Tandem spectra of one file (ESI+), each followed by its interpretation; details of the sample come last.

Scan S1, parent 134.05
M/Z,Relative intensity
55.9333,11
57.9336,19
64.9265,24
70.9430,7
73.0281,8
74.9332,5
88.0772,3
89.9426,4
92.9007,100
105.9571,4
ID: Likely inorganic or metal-containing ion. Retention 19.5 min.

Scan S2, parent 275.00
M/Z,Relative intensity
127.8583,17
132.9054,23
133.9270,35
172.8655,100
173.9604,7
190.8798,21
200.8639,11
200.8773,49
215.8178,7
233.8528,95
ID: Likely inorganic or metal-containing ion. Retention 19.4 min.

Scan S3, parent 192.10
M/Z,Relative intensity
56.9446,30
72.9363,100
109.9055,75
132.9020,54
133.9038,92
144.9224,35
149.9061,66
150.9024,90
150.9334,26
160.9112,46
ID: Likely inorganic or metal-containing ion. Retention 19.5 min.

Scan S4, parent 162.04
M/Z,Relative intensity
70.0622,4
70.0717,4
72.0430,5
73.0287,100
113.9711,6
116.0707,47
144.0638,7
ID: Small ions: 73.0287 C3H5O2+. Retention 19.5 min.

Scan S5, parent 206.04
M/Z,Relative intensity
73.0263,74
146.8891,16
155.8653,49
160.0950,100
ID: Likely inorganic or metal-containing ion. This scan alone may not settle the call. Retention 19.4 min.

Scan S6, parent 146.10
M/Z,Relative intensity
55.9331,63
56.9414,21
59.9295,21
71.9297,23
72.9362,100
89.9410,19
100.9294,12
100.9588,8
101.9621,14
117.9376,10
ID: Likely inorganic or metal-containing ion. Retention 19.5 min.

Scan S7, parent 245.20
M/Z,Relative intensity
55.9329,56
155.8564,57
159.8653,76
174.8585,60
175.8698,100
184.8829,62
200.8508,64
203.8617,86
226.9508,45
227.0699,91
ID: Likely inorganic or metal-containing ion. This scan alone may not settle the call. Retention 19.5 min.

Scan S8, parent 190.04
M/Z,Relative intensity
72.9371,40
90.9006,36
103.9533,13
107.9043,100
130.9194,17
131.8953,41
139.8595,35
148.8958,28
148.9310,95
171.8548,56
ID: Likely inorganic or metal-containing ion. Retention 19.5 min.

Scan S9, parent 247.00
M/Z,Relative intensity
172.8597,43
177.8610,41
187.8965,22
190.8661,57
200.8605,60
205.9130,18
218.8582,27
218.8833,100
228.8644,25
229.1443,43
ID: Likely inorganic or metal-containing ion. This scan alone may not settle the call. Retention 19.5 min.

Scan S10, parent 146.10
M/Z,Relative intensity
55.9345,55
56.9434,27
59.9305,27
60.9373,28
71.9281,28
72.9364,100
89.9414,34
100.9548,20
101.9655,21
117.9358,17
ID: Likely inorganic or metal-containing ion. Retention 19.4 min.

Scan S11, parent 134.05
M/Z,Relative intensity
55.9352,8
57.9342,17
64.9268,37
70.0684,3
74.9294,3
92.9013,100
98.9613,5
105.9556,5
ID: Likely inorganic or metal-containing ion. Retention 19.4 min.

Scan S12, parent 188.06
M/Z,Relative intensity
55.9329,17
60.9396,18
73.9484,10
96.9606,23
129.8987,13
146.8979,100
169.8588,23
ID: Likely inorganic or metal-containing ion. This scan alone may not settle the call. Retention 19.4 min.

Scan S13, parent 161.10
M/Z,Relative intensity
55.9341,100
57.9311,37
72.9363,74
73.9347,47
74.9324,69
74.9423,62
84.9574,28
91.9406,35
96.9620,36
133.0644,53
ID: Likely inorganic or metal-containing ion. Retention 19.5 min.

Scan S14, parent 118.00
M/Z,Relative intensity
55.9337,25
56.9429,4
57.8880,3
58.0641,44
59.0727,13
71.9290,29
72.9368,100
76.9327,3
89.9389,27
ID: Likely inorganic or metal-containing ion. Retention 19.4 min.

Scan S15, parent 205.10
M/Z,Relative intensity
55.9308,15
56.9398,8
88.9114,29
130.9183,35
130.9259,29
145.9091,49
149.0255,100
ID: Likely inorganic or metal-containing ion. This scan alone may not settle the call. Retention 19.5 min.

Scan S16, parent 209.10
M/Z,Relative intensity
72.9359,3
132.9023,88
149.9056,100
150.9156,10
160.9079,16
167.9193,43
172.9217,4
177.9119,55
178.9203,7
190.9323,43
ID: Likely inorganic or metal-containing ion. Retention 19.5 min.

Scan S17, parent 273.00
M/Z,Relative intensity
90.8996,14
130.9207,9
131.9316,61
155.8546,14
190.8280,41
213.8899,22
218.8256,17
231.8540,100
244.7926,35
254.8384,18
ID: Likely inorganic or metal-containing ion. This scan alone may not settle the call. Retention 19.5 min.

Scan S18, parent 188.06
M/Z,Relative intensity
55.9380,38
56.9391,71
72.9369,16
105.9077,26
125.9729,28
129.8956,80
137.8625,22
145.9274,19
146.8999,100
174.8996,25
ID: Likely inorganic or metal-containing ion. Retention 19.5 min.

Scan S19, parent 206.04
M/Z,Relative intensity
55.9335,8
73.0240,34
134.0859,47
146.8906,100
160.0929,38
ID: Likely inorganic or metal-containing ion. This scan alone may not settle the call. Retention 19.5 min.

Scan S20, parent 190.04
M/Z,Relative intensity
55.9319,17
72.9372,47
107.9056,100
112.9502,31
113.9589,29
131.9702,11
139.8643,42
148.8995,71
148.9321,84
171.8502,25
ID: Likely inorganic or metal-containing ion. Retention 19.4 min.

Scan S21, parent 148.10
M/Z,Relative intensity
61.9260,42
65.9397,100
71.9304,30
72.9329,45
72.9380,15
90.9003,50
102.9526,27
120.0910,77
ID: Likely inorganic or metal-containing ion. This scan alone may not settle the call. The spectrum may be mixed. Retention 19.5 min.

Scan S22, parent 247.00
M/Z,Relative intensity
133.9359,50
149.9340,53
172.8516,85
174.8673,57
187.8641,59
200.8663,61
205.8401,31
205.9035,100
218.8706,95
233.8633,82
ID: Likely inorganic or metal-containing ion. This scan alone may not settle the call. Retention 19.4 min.

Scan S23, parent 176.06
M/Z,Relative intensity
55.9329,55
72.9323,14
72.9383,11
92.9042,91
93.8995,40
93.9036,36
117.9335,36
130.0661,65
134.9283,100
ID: Likely inorganic or metal-containing ion. This scan alone may not settle the call. Retention 19.4 min.

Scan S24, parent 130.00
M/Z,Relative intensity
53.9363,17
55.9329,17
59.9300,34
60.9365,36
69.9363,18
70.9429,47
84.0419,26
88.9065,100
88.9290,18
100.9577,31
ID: Likely inorganic or metal-containing ion. Retention 19.5 min.

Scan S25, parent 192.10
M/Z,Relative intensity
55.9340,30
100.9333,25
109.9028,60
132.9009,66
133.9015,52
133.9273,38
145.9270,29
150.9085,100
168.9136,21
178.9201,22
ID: Likely inorganic or metal-containing ion. Retention 19.4 min.

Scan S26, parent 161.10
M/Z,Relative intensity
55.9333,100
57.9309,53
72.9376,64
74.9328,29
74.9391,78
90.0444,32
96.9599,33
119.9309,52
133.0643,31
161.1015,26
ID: Likely inorganic or metal-containing ion. Retention 19.4 min.

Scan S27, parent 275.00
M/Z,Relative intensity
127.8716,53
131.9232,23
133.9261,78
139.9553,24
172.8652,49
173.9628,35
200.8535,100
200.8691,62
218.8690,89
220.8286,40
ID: Likely inorganic or metal-containing ion. This scan alone may not settle the call. Retention 19.5 min.

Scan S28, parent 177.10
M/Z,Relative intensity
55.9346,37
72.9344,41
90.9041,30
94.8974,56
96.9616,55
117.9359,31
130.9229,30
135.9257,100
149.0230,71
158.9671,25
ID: Likely inorganic or metal-containing ion. Retention 19.4 min.

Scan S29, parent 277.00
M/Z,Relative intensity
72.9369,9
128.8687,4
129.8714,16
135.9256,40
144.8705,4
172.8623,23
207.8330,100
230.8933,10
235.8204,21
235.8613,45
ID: Likely inorganic or metal-containing ion. This scan alone may not settle the call. Retention 19.5 min.

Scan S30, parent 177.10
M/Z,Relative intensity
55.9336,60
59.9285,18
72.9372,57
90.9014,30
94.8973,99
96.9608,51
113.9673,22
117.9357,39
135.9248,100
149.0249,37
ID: Likely inorganic or metal-containing ion. The spectrum may be mixed. Retention 19.5 min.

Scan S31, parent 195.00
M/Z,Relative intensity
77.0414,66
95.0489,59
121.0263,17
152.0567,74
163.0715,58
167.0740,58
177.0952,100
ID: Likely inorganic or metal-containing ion. This scan alone may not settle the call. Retention 19.5 min.

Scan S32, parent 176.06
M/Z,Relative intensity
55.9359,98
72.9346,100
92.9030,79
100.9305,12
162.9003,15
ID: Likely inorganic or metal-containing ion. This scan alone may not settle the call. Retention 19.5 min.

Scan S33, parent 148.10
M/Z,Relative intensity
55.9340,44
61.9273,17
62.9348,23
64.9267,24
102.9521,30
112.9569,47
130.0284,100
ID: Likely inorganic or metal-containing ion. This scan alone may not settle the call. Retention 19.4 min.

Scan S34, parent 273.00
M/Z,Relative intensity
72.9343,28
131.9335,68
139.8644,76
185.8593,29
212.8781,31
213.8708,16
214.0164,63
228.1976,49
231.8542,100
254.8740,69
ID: Likely inorganic or metal-containing ion. This scan alone may not settle the call. Retention 19.4 min.

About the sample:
Species: Mus musculus
Instrument: ABI Sciex 5600 TripleTOF
Run details: material: serum; genotype: Ahr heterozygous (Ahr+/-); treatment: none (chow diet); chromatography: Reversed phase; ACQUITY UPLC BEH C18 (100 x 2.1mm,1.7um)
Dataset: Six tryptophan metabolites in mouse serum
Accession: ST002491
